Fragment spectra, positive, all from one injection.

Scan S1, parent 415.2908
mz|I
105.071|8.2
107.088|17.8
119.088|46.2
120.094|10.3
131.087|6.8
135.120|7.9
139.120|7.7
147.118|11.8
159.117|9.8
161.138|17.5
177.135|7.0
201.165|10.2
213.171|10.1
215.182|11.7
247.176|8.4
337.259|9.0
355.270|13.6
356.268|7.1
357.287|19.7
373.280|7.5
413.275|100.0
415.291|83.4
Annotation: Mass differences fit C2H4O2 to 355.270. Small ions: 159.117 C12H15+. No confident formula. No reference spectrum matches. Elutes at 8.4 min.

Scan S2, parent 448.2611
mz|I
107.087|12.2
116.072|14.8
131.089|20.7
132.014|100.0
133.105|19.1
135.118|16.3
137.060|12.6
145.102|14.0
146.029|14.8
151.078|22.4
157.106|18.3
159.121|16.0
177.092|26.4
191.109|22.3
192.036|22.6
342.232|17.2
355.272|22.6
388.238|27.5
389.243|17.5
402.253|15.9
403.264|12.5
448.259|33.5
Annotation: Mass differences fit CH2O2 to 402.253, C2H4O2 to 388.238. Small ions: 145.102 C11H13+. No confident formula. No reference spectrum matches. Elutes at 8.5 min.

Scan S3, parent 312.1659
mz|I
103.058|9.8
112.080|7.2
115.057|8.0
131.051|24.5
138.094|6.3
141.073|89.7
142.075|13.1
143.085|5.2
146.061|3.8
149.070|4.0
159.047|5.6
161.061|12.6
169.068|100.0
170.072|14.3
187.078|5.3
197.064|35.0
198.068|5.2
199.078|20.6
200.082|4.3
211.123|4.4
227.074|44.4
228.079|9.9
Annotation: Ion formula probably C16H26NO3S+. Confidence 0.63. Elutes at 8.5 min.
Peak formulas, by exact mass: m/z 103.058 C5H11S+; m/z 115.057 C6H11S+; m/z 131.051 C6H11OS+; m/z 141.073 C8H13S+; m/z 143.085 C11H11+; m/z 159.047 C7H11O2S+; m/z 169.068 C9H13OS+; m/z 187.078 C9H15O2S+; m/z 197.064 C10H13O2S+; m/z 199.078 C10H15O2S+; m/z 227.074 C11H15O3S+ (C5H11N lost)

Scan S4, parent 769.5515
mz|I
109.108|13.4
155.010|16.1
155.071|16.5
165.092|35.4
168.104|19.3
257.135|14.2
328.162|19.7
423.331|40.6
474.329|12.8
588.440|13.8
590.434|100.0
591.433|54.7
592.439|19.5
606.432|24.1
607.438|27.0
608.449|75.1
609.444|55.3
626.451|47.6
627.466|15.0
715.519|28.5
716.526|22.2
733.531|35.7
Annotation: Mass differences fit 2 H2O to 733.531, 3 H2O to 715.519. No confident formula. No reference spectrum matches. Elutes at 8.9 min.

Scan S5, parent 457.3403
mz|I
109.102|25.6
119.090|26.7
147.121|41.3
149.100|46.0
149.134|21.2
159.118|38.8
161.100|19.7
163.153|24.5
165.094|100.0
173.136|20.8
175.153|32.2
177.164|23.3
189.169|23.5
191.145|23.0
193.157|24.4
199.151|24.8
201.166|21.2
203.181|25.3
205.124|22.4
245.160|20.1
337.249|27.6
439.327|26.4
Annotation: Mass differences fit H2O to 439.327. Small ions: 159.118 C12H15+. No confident formula. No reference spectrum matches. Elutes at 9.0 min.

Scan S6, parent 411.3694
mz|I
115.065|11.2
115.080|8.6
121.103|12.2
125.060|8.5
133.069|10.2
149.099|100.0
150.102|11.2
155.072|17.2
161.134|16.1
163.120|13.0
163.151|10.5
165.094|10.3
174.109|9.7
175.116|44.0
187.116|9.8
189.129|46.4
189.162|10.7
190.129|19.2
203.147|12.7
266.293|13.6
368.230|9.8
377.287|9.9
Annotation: Small ions: 125.060 C7H9O2+. No confident formula. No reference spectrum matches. Elutes at 9.0 min.

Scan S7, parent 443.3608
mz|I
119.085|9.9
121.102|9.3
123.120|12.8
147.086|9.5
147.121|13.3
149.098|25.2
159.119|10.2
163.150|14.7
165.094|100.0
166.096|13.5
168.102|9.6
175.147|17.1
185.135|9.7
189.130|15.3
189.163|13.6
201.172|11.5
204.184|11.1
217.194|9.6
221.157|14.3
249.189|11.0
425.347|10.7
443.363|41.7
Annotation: Mass differences fit H2O to 425.347. Small ions: 121.102 C9H13+, 119.085 C9H11+. No confident formula. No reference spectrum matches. Elutes at 9.3 min.

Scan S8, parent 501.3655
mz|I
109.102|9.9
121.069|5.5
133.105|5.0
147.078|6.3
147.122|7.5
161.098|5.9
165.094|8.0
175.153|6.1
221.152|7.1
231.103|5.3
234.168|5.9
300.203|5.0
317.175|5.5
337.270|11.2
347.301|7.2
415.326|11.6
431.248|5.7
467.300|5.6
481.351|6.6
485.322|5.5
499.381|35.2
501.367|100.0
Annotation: Small ions: 109.102 C8H13+. No confident formula. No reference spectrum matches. Elutes at 9.3 min.

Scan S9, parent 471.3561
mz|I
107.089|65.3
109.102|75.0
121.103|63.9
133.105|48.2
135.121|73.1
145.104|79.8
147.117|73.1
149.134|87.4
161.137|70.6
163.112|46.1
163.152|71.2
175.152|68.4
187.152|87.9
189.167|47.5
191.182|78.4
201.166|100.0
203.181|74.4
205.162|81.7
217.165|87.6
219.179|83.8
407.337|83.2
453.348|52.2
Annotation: Ion formula probably C29H47N2O3+. Much of the strong signal is not assigned to this ion. Elutes at 9.4 min.

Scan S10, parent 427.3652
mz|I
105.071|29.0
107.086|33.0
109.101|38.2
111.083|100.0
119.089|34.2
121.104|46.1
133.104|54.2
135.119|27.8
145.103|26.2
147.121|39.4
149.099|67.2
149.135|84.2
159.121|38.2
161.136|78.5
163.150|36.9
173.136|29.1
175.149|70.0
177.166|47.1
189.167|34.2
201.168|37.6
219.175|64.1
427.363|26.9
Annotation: Small ions: 109.101 C8H13+, 107.086 C8H11+. No confident formula. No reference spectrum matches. Elutes at 9.5 min.

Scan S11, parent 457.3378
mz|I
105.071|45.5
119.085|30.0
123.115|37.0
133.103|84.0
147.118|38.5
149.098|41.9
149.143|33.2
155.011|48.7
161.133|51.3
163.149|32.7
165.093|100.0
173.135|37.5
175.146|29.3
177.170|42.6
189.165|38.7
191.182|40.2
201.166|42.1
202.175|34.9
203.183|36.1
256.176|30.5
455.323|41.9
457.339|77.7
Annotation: Small ions: 163.149 C12H19+. No confident formula. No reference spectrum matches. Elutes at 9.5 min.

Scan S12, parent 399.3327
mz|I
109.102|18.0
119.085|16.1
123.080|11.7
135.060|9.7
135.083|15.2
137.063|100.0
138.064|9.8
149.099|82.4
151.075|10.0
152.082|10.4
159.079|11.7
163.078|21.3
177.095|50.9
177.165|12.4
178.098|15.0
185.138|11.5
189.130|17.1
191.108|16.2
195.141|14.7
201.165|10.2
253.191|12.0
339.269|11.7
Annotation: Small ions: 109.102 C8H13+. No confident formula. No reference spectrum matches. Elutes at 9.5 min.

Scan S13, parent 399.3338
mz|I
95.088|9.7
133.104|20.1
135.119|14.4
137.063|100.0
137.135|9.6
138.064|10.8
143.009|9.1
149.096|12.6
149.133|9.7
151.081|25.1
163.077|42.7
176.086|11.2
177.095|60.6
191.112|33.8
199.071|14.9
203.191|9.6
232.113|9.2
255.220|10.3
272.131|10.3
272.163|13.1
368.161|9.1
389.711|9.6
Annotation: Small ions: 149.133 C11H17+. No confident formula. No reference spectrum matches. Elutes at 9.6 min.

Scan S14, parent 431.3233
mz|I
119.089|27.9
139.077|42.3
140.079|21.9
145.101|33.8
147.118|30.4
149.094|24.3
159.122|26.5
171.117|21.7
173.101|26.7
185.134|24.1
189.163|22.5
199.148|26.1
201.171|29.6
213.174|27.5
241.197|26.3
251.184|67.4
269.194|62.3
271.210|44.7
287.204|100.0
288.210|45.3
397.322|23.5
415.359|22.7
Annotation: Small ions: 171.117 C13H15+, 145.101 C11H13+. No confident formula. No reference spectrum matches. Elutes at 9.7 min.

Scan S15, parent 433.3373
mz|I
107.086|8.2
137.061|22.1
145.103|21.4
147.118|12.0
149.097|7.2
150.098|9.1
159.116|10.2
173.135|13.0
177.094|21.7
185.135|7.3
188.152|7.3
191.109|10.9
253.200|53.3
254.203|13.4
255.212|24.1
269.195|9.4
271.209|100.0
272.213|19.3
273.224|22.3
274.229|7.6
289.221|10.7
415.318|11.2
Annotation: Small ions: 159.116 C12H15+, 107.086 C8H11+. No confident formula. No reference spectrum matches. Elutes at 9.9 min.

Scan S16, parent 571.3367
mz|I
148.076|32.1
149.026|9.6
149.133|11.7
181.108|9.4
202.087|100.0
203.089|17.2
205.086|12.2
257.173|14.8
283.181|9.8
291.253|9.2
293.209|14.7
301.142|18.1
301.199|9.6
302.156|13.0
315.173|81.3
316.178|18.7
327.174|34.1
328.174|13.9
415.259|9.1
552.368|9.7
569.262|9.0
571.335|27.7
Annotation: Small ions: 149.133 C11H17+. No confident formula. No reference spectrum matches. Elutes at 10.1 min.

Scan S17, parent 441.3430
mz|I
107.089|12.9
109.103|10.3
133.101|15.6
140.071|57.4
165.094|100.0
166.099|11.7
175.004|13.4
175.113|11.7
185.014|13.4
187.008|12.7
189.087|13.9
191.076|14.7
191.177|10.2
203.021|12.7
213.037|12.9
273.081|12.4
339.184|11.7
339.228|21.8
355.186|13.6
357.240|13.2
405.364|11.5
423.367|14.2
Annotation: Mass differences fit HCl to 405.364. Small ions: 133.101 C10H13+. No confident formula. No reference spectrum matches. Elutes at 10.4 min.

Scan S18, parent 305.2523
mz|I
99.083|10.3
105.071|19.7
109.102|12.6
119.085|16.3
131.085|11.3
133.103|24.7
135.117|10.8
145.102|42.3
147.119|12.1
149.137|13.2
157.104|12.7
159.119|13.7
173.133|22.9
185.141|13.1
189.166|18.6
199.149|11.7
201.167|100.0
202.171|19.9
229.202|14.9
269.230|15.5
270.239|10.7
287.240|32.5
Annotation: Mass differences fit H2O to 287.240, 2 H2O to 269.230. No confident formula. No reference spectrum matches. Elutes at 10.4 min.

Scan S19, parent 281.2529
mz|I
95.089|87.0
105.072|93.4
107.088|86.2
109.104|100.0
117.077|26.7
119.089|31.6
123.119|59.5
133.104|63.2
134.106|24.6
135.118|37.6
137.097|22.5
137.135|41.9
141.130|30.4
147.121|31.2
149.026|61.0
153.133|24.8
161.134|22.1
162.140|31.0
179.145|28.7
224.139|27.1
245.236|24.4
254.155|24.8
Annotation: No confident formula. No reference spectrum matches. Elutes at 10.7 min.

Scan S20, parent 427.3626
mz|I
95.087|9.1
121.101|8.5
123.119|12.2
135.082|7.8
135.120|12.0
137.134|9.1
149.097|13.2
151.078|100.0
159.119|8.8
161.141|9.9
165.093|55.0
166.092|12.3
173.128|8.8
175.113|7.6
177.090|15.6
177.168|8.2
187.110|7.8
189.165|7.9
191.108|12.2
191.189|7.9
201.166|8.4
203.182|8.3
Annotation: Small ions: 161.141 C6H17N4O+, 149.097 C10H13O+, 121.101 C9H13+. No confident formula. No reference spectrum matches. Elutes at 11.0 min.

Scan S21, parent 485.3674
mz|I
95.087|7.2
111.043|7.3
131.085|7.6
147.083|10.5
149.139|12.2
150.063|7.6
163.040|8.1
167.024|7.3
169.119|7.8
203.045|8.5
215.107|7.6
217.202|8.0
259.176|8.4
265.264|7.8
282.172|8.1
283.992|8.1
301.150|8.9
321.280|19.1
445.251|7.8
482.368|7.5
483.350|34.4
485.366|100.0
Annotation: Small ions: 149.139 C5H17N4O+, 131.085 C10H11+, 95.087 C7H11+. No confident formula. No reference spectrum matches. Elutes at 11.0 min.

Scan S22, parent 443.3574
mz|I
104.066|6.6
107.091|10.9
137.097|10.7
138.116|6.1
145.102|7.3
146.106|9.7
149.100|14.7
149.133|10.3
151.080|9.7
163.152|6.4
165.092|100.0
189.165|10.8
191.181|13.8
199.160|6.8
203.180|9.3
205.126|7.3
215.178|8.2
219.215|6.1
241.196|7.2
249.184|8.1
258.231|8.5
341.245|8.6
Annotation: Small ions: 149.133 C11H17+, 145.102 C11H13+, 137.097 C9H13O+. No confident formula. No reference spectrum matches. Elutes at 11.0 min.

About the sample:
The study covers: Homo sapiens, Rattus norvegicus
MS platform: maXis
Preparation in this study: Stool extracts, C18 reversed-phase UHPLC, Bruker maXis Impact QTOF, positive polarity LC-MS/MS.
Material: stool
Method: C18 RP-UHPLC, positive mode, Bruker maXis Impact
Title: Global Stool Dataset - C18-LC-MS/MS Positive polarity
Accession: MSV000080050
